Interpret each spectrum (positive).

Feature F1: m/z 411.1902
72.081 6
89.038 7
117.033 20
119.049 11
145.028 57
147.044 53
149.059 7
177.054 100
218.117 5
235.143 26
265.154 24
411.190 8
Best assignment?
[M+H]+ of C23H26N2O5, probably COc1cc(C=CC(=O)NCCCCNC(=O)C=Cc2ccc(O)cc2)ccc1O. Retention time: 4.7 min.
Possible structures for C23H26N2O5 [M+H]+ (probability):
COc1cc(C=CC(=O)NCCCCNC(=O)C=Cc2ccc(O)cc2)ccc1O 73%
Coumaroyl feruloylputrescine, COc1cc(C=CC(=O)N(CCCCN)C(=O)C=Cc2ccc(O)cc2)ccc1O 4%
other 23%

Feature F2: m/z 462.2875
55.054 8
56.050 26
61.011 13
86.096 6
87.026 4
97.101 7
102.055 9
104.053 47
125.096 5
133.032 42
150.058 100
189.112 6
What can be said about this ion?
Tentative composition C23H44NO6S+. Retention time: 4.6 min.

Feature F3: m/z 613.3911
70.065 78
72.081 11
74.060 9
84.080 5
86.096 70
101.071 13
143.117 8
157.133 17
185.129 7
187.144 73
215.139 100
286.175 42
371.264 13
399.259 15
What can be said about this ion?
Tentatively CCC(C)C(NC(=O)C(N)C(C)O)C(=O)NC(CC(C)C)C(=O)NC(C)C(=O)N1CCCC1C(=O)NC(C(=O)O)C(C)C or a related isomer (C29H52N6O8, [M+H]+). Retention time: 4.6 min.

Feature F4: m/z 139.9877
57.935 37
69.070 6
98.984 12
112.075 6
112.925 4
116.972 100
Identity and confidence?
Reads as inorganic or metal-containing ion. Retention time: 4.9 min.

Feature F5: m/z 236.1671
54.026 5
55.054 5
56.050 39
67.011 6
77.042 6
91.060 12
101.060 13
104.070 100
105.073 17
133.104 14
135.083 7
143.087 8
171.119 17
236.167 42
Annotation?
Low-mass fragments fit 104.070 C4H10NO2+. Candidate ion formulas, none certain: C11H26NO2S+ (score 0.80, explains 78%). If right, neutral C11H25NO2S, [M+H]+. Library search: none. Retention time: 4.7 min.

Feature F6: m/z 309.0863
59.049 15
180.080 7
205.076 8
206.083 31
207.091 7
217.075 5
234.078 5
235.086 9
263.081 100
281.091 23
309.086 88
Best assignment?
Neutral losses: CO to 281.091, CH2O2 to 263.081. [M+H]+ of C17H12N2O4, probably Flazin, O=C(O)c1cc2c([nH]c3ccccc32)c(-c2ccc(CO)o2)n1. Retention time: 4.9 min.
Possible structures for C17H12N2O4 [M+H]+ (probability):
Flazin, O=C(O)c1cc2c([nH]c3ccccc32)c(-c2ccc(CO)o2)n1 70%
other 30%

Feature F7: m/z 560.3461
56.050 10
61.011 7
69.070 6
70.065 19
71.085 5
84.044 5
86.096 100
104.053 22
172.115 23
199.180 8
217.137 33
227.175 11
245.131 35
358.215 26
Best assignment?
Tentative composition C26H50N5O6S+. Retention time: 4.5 min.

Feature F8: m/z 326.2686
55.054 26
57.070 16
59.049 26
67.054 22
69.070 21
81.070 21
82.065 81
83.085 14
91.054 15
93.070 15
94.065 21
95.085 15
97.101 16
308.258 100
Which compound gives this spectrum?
Neutral losses: H2O to 308.258. Tentatively the lipid SPB 19:3;O3 (C19H35NO3, [M+H]+). Retention time: 5.0 min.

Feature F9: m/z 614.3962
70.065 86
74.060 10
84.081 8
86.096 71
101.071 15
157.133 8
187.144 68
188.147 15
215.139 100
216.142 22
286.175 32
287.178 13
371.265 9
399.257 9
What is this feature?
Tentative composition C29H53N6O8+. What was isolated is the M+1 isotope of that ion. Retention time: 4.6 min.

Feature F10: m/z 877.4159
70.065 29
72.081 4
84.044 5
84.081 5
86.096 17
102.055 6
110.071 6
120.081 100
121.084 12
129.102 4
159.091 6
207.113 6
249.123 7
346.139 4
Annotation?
Ion formula C44H58N7O12+; adduct and structure open. What was isolated is the M+1 isotope of that ion. Retention time: 4.8 min.

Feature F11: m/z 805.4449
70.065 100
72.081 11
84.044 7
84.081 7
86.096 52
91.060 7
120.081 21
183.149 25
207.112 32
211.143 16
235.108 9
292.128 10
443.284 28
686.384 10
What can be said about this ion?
Low-mass fragments fit 120.081 C8H10N+, 86.096 C5H12N+, 70.065 C4H8N+. Often a marker: 120.081 (phenylalanine immonium), 86.096 (leucine or isoleucine immonium), 70.065 (proline immonium); isomers are possible. Formula: undetermined. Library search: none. Retention time: 4.5 min.

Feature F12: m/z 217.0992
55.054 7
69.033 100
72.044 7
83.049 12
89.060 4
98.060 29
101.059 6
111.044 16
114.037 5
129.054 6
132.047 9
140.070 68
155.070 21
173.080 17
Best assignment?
C9H17N2O2S+; most likely C9H16N2O2S as [M+H]+. No structure assigned. Retention time: 4.6 min.

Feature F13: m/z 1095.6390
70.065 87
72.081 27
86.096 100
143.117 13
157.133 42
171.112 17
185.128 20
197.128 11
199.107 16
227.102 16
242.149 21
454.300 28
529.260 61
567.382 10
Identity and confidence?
C50H87N12O15+; most likely C50H86N12O15 as [M+H]+. No structure assigned. Retention time: 4.8 min.

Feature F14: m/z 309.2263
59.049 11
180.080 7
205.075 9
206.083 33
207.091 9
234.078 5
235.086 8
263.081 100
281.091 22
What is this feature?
Tentative composition C15H33O6+. Much of the strong signal is not assigned to this ion. Retention time: 4.9 min.

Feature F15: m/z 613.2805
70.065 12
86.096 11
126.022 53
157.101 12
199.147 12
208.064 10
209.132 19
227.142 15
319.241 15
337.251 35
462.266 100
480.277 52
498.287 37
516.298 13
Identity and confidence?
Ion formula C26H49N2O10S2+; adduct and structure open. Retention time: 4.9 min.

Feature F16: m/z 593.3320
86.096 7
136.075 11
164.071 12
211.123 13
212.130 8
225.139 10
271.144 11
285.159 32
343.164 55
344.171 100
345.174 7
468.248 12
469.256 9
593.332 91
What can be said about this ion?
C33H45N4O6+; most likely C33H44N4O6 as [M+H]+. No structure assigned. Retention time: 4.9 min.
Possible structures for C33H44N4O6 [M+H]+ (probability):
CCC1=C(C)C(CC2=NC(=Cc3[nH]c(CC4NC(=O)C(C)C4CC)c(C)c3CCC(=O)O)C(CCC(=O)O)=C2C)NC1=O (in silico) 17%
other 83%

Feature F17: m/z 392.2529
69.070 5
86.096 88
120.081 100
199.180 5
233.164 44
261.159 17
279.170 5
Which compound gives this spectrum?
Tentatively Phe-Leu-Ile, CCC(C)C(NC(=O)C(CC(C)C)NC(=O)C(N)Cc1ccccc1)C(=O)O or a related isomer (C21H33N3O4, [M+H]+). Retention time: 4.6 min.

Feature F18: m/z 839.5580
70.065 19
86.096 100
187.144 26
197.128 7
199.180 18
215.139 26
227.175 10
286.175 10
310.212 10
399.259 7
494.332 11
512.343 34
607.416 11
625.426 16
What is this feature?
C41H75N8O10+; most likely C41H74N8O10 as [M+H]+. No structure assigned. Retention time: 5.0 min.

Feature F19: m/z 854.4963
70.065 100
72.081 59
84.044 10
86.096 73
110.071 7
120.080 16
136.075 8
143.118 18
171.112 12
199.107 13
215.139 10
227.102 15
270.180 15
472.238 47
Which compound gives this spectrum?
C39H68N9O12+; most likely C39H67N9O12 as [M+H]+. No structure assigned. Retention time: 4.6 min.

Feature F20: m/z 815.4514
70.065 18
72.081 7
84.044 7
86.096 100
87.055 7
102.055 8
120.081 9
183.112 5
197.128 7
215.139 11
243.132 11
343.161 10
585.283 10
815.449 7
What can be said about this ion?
Low-mass fragments fit 120.081 C8H10N+, 86.096 C5H12N+, 70.065 C4H8N+. Often a marker: 86.096 (leucine or isoleucine immonium), 70.065 (proline immonium); isomers are possible. Formula: undetermined. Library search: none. Retention time: 4.6 min.

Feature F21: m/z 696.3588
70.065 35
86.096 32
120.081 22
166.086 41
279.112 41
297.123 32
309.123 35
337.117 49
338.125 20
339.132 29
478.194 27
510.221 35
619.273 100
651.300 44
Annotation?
Neutral losses: C2H7N to 651.300. Low-mass fragments fit 120.081 C8H10N+, 86.096 C5H12N+, 70.065 C4H8N+. Often a marker: 120.081 (phenylalanine immonium), 86.096 (leucine or isoleucine immonium), 70.065 (proline immonium); isomers are possible. Formula: undetermined. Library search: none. Retention time: 4.6 min.

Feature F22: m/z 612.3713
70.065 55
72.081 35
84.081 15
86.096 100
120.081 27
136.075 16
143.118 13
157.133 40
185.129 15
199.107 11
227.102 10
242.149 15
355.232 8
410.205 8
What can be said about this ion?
C28H50N7O8+; most likely C28H49N7O8 as [M+H]+. No structure assigned. A better scan would help confirm this. Retention time: 4.6 min.

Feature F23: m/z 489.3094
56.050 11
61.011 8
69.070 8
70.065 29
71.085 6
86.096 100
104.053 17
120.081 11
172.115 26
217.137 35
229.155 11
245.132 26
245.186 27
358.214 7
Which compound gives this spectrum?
Low-mass fragments fit 120.081 C8H10N+, 86.096 C5H12N+, 70.065 C4H8N+. Often a marker: 86.096 (leucine or isoleucine immonium), 70.065 (proline immonium); isomers are possible. Candidate ion formulas, none certain: C23H45N4O5S+ (score 0.37, explains 97%). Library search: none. Retention time: 4.7 min.

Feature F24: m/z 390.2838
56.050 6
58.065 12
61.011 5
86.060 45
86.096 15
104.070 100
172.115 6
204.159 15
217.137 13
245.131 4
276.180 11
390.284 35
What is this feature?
Tentative composition C20H40NO6+. A better scan would help confirm this. Retention time: 4.9 min.

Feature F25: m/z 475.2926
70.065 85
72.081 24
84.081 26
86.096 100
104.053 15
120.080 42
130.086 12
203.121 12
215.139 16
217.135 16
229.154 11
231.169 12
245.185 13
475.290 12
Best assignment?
Low-mass fragments fit 120.080 C8H10N+, 86.096 C5H12N+, 70.065 C4H8N+. Often a marker: 120.080 (phenylalanine immonium), 86.096 (leucine or isoleucine immonium), 70.065 (proline immonium); isomers are possible. Formula: undetermined. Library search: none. Retention time: 4.5 min.

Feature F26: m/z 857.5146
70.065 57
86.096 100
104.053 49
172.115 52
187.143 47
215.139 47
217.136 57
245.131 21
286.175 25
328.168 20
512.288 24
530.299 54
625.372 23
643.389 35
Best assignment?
Tentative composition C40H73N8O10S+. Retention time: 5.0 min.

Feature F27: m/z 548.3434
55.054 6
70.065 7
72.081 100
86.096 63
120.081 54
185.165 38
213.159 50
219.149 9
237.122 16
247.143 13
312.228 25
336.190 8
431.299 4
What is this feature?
C28H46N5O6+; most likely C28H45N5O6 as [M+H]+. No structure assigned. Retention time: 4.5 min.

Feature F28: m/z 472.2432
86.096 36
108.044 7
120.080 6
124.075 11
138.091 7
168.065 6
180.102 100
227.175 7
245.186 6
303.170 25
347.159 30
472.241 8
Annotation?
Tentative composition C25H34N3O6+. This ion alone may not settle the call. Retention time: 4.9 min.

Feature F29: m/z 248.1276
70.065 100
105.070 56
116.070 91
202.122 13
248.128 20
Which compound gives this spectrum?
Neutral losses: CH2O2 to 202.122. Tentatively 1-(3-phenylpropanoyl)pyrrolidine-2-carboxylic acid, O=C(O)C1CCCN1C(=O)CCc1ccccc1 (C14H17NO3, [M+H]+). Likely class: Carboxylic acids and derivatives. Retention time: 5.0 min.
Possible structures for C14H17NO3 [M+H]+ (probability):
1-(3-phenylpropanoyl)pyrrolidine-2-carboxylic acid, O=C(O)C1CCCN1C(=O)CCc1ccccc1 69%
other 31%

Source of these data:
Sample origin: Mus musculus
Mass spectrometer: Q Exactive
Sample: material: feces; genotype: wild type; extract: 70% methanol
Data set: BAAT knockout mouse metabolome
